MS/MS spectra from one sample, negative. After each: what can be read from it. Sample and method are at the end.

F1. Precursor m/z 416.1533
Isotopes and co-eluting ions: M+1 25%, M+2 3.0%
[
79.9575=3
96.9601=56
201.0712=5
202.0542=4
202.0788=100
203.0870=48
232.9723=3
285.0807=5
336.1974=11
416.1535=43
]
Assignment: Mass differences fit SO3 to 336.1974. Ranked ion formulas (unconfirmed): C22H26NO5S- (95% of fragment height). Top candidate: [M-H]- of C22H27NO5S. Under C22H26NO5S-: fragment formulas: 336.1974 C22H26NO2-, 285.0807 C13H17O5S-, 96.9601 HO4S-. Eluted at 49 s. Collision energy 33.

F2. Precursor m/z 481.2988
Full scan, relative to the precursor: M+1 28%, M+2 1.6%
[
59.0139=1
96.9601=47 HO4S-
202.0788=7
203.0861=4
481.2986=100 precursor
]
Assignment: Tentatively larsucosterol, CC(CCCC(C)(C)O)C1CCC2C3CC=C4CC(OS(=O)(=O)O)CCC4(C)C3CCC12C or a related isomer (C27H46O5S, [M-H]-). (p = 0.51). Eluted at 58 s. Collision energy 33.
Possible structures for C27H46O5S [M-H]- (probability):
- larsucosterol, CC(CCCC(C)(C)O)C1CCC2C3CC=C4CC(OS(=O)(=O)O)CCC4(C)C3CCC12C: 37%
- hydroxycholesterol 24-sulfate, CC(C)C(CCC(C)C1CCC2C3CC=C4CC(O)CCC4(C)C3CCC12C)OS(=O)(=O)O: 9%
- hydroxycholesterol 3-sulfate, CC(C)C(O)CCC(C)C1CCC2C3CC=C4CC(OS(=O)(=O)O)CCC4(C)C3CCC12C: 6%
- CC(CCCC(C)C1CCC2C3CC=C4CCCCC4(C)C3CCC12C)C(O)OS(=O)(=O)O: 3%
- something else: 45%

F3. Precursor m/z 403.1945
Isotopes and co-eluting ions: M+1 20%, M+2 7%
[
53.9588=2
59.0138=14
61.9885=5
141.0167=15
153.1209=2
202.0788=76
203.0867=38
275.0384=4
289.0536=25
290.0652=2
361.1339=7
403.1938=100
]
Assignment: Low-mass fragments fit 59.0138 C2H3O2-. Ranked ion formulas (unconfirmed): C23H31O4S- (66% of fragment height). Eluted at 61 s. Collision energy 33.

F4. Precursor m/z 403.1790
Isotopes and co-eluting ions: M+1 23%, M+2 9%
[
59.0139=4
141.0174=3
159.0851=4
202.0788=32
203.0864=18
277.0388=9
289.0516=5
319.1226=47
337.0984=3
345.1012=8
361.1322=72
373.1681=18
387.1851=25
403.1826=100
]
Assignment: Mass differences fit CH2O to 373.1681, C3H6 to 361.1322. Ranked ion formulas (unconfirmed): C19H31O7S- (81% of fragment height). Top candidate: [M-H]- of C19H32O7S. Under C19H31O7S-: fragment formulas: 373.1681 C18H29O6S-, 361.1322 C16H25O7S-, 345.1012 C15H21O7S-, 319.1226 C14H23O6S-, 277.0388 C10H13O7S-, 159.0851 C8H15OS-, 59.0139 C2H3O2-. Eluted at 59 s. Collision energy 33.

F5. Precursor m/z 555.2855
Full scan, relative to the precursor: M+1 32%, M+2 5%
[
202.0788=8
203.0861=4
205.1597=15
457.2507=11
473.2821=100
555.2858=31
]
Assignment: Ranked ion formulas (unconfirmed): C34H39N2O5- (100% of fragment height). Eluted at 52 s. Collision energy 33.

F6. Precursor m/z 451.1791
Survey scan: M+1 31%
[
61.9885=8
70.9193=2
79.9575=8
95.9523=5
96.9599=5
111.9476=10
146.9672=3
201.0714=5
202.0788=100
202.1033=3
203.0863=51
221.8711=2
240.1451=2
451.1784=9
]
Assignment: Ranked ion formulas (unconfirmed): C23H31O7S- (68% of fragment height). Eluted at 45 s. Collision energy 33.

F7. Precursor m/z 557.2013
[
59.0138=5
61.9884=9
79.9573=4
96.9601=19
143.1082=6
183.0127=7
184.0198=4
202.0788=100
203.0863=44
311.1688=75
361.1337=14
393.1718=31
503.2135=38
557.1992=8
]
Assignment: Low-mass fragments fit 143.1082 C8H15O2-, 59.0138 C2H3O2-. The spectrum may be mixed. Eluted at 62 s. Collision energy 33.

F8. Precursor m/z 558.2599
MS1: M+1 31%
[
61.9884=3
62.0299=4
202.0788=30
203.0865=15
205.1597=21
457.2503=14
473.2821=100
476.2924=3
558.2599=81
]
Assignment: Ranked ion formulas (unconfirmed): C30H38F2N3O3S- (92% of fragment height). Eluted at 52 s. Collision energy 33.

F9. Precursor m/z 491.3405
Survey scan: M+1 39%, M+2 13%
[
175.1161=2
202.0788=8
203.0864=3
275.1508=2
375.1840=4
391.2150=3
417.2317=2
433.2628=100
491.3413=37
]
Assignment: Ranked ion formulas (unconfirmed): C26H51O6S- (73% of fragment height). Eluted at 54 s. Collision energy 33.

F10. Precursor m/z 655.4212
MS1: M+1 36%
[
59.0139=50 C2H3O2-
61.9884=2
69.0347=2
87.0451=4 C4H7O2-
177.0765=2 C7H13O5-
202.0788=17
203.0863=9
205.1596=6 C14H21O-
259.1707=3 C17H23O2-
277.1811=28 C17H25O3-
347.2224=18 C21H31O4-
395.2445=4 C22H35O6-
437.2538=15 C24H37O7-
655.4216=100 precursor
]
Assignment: [M-H]- of C39H60O8; best candidate, uncertain: CC(C)(C)c1cc(CCC(=O)OCC(CO)(CO)COC(=O)CCc2cc(C(C)(C)C)c(O)c(C(C)(C)C)c2)cc(C(C)(C)C)c1O. Class: Benzene and substituted derivatives. (p = 0.69). Eluted at 53 s. Collision energy 33.
Possible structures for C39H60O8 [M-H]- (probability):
- CC(C)(C)c1cc(CCC(=O)OCC(CO)(CO)COC(=O)CCc2cc(C(C)(C)C)c(O)c(C(C)(C)C)c2)cc(C(C)(C)C)c1O: 69%
- something else: 31%

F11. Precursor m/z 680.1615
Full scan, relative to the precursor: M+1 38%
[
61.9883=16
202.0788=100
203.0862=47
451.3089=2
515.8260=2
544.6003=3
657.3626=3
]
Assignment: Ranked ion formulas (unconfirmed): C33H30NO15- (76% of fragment height). Eluted at 63 s. Collision energy 33.

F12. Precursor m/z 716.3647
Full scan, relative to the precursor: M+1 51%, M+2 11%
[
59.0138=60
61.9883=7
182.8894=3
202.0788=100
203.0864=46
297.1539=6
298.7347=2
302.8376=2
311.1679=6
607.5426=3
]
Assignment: Low-mass fragments fit 59.0138 C2H3O2-. Ranked ion formulas (unconfirmed): C38H54NO12- (77% of fragment height). Top candidate: [M-H]- of C38H55NO12. Eluted at 61 s. Collision energy 33.

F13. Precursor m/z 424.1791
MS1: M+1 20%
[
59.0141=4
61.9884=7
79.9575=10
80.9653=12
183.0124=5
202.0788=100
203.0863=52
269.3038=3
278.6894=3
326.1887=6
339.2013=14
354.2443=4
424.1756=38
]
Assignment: Ranked ion formulas (unconfirmed): C21H30NO6S- (79% of fragment height). Eluted at 62 s. Collision energy 33.

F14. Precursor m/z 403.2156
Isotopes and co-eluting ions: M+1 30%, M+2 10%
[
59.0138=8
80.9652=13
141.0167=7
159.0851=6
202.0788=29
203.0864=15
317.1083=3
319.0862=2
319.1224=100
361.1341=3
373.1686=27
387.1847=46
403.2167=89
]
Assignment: Low-mass fragments fit 59.0138 C2H3O2-. Ranked ion formulas (unconfirmed): C22H32N2O3P- (64% of fragment height); C20H35O6S- (75% of fragment height). Eluted at 57 s. Collision energy 33.

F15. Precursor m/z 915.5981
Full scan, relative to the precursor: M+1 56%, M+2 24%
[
59.0138=100 C2H3O2-
83.0138=21 C4H3O2-
202.0788=58
203.0866=32
205.1598=28 C14H21O-
259.1702=6 C17H23O2-
277.1809=86 C17H25O3-
389.2329=58 C23H33O5-
437.2530=13
479.2646=22 C26H39O8-
607.3998=53 C38H55O6-
655.4200=6 C39H59O8-
697.4304=14 C41H61O9-
915.5990=35 precursor
]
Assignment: [M-H]- of C56H84O10; best candidate, uncertain: CC(C)(C)c1cc(CCC(=O)OCC(CO)(COC(=O)CCc2cc(C(C)(C)C)c(O)c(C(C)(C)C)c2)COC(=O)CCc2cc(C(C)(C)C)c(O)c(C(C)(C)C)c2)cc(C(C)(C)C)c1O. Class: Benzene and substituted derivatives. (p = 0.55). Eluted at 53 s. Collision energy 33.
Possible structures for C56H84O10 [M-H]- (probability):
- CC(C)(C)c1cc(CCC(=O)OCC(CO)(COC(=O)CCc2cc(C(C)(C)C)c(O)c(C(C)(C)C)c2)COC(=O)CCc2cc(C(C)(C)C)c(O)c(C(C)(C)C)c2)cc(C(C)(C)C)c1O: 55%
- something else: 45%

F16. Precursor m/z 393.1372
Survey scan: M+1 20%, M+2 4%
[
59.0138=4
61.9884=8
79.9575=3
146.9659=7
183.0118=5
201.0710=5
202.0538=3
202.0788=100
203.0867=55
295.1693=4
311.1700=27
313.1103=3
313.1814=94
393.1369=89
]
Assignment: Mass differences fit SO3 to 313.1814. Ranked ion formulas (unconfirmed): C20H25O6S- (65% of fragment height). Eluted at 45 s. Collision energy 33.

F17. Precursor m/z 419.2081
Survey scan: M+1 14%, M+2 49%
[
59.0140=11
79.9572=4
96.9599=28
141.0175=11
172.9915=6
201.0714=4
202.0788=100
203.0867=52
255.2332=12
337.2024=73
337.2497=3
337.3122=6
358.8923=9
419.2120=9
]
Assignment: The ion is C18H36NaO7S-. Another ion of the same compound would help confirm this. Eluted at 52 s. Collision energy 33.

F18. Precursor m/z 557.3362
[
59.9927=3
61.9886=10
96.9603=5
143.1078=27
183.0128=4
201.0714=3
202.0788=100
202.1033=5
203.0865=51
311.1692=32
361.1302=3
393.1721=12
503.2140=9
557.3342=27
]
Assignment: Low-mass fragments fit 143.1078 C8H15O2-. Ranked ion formulas (unconfirmed): C27H49N4O6S- (75% of fragment height). The spectrum may be mixed. Eluted at 63 s. Collision energy 33.

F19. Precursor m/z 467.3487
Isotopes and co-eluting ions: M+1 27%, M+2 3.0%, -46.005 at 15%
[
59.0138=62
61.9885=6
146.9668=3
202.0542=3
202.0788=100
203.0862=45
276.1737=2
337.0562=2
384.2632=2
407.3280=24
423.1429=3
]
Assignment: Mass differences fit C2H4O2 to 407.3280. Low-mass fragments fit 59.0138 C2H3O2-. Eluted at 25 s. Collision energy 33.

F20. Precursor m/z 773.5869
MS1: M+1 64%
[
85.9558=5
149.0971=1 C10H13O-
201.0720=1
202.0788=13
203.0860=7
205.1597=15 C14H21O-
645.4332=2
661.4629=1 C46H61O3-
701.4926=2 C49H65O3- loss of C5H12
717.5262=1 C50H69O3- loss of C4H8
773.5871=100 precursor
]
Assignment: Tentatively Irganox 1330, Cc1c(Cc2cc(C(C)(C)C)c(O)c(C(C)(C)C)c2)c(C)c(Cc2cc(C(C)(C)C)c(O)c(C(C)(C)C)c2)c(C)c1Cc1cc(C(C)(C)C)c(O)c(C(C)(C)C)c1 or a related isomer (C54H78O3, [M-H]-). Class: Benzene and substituted derivatives. (p = 0.59). Eluted at 54 s. Collision energy 33.
Possible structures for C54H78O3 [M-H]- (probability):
- Irganox 1330, Cc1c(Cc2cc(C(C)(C)C)c(O)c(C(C)(C)C)c2)c(C)c(Cc2cc(C(C)(C)C)c(O)c(C(C)(C)C)c2)c(C)c1Cc1cc(C(C)(C)C)c(O)c(C(C)(C)C)c1: 40%
- Cc1c(Cc2cc(C(C)(C)C)c(O)cc2C(C)(C)C)c(C)c(Cc2cc(C(C)(C)C)c(O)cc2C(C)(C)C)c(C)c1Cc1cc(C(C)(C)C)c(O)cc1C(C)(C)C: 6%
- something else: 54%

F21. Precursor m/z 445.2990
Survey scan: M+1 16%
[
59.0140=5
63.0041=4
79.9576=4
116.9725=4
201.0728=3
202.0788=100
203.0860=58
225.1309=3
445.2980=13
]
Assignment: Ranked ion formulas (unconfirmed): C24H45O5S- (75% of fragment height). Eluted at 47 s. Collision energy 33.

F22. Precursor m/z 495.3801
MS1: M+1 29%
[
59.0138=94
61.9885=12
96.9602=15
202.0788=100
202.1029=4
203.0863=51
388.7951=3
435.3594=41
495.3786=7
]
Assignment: Mass differences fit C2H4O2 to 435.3594. Low-mass fragments fit 59.0138 C2H3O2-. Eluted at 62 s. Collision energy 33.

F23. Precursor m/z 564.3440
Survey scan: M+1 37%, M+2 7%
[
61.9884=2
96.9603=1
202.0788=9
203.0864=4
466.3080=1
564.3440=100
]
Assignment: Ranked ion formulas (unconfirmed): C33H46N3O5- (90% of fragment height). Eluted at 54 s. Collision energy 33.

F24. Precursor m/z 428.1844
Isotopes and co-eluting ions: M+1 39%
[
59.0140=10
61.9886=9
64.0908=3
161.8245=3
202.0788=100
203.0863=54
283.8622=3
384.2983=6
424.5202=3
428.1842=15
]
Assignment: Low-mass fragments fit 59.0140 C2H3O2-. Ranked ion formulas (unconfirmed): C20H31NO7P- (71% of fragment height). Top candidate: [M-H]- of C20H32NO7P. Eluted at 65 s. Collision energy 33.

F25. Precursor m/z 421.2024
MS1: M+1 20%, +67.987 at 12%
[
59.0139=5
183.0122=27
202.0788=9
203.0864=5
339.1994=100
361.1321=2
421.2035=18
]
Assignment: Unknown. Eluted at 58 s. Collision energy 33.

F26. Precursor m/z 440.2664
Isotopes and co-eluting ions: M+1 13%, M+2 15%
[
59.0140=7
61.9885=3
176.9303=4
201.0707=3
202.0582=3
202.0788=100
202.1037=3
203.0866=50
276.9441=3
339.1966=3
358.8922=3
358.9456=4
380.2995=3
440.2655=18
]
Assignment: Low-mass fragments fit 59.0140 C2H3O2-. Ranked ion formulas (unconfirmed): C23H38NO7- (60% of fragment height). Eluted at 44 s. Collision energy 33.

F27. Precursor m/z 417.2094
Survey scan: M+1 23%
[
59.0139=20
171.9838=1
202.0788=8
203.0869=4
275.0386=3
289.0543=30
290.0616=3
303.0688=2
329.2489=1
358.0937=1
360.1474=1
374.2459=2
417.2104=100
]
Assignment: Low-mass fragments fit 59.0139 C2H3O2-. Ranked ion formulas (unconfirmed): C24H33O4S- (87% of fragment height). Eluted at 59 s. Collision energy 33.

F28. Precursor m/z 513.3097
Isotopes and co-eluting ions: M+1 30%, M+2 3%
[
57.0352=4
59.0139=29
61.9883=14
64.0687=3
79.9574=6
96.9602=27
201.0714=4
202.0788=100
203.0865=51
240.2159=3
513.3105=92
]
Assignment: Low-mass fragments fit 59.0139 C2H3O2-. Ranked ion formulas (unconfirmed): C24H49O9S- (78% of fragment height). Eluted at 60 s. Collision energy 33.

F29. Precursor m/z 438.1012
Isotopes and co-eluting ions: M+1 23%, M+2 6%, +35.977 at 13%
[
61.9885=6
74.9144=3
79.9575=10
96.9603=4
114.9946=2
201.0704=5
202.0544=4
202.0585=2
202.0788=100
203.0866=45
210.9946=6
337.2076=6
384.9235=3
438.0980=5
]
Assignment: Ranked ion formulas (unconfirmed): C23H20NO6S- (78% of fragment height). Top candidate: [M-H]- of C23H21NO6S. Eluted at 51 s. Collision energy 33.

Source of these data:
Instrument: Thermo Orbitrap Exploris 120
Study design: Tests whether loss of TIGAR in intestinal epithelium changes glycolysis and pentose phosphate pathway metabolites in mouse colon. Colon tissue from floxed control and epithelium-specific TIGAR knockout mice was compared with and without DSS-induced colitis, 3 mice per group.
Run type: pooled QC
Sample: material: Colon; chromatography: HILIC; ACQUITY UPLC BEH Amide (150 x 2.1 mm, 1.7 μm)
Data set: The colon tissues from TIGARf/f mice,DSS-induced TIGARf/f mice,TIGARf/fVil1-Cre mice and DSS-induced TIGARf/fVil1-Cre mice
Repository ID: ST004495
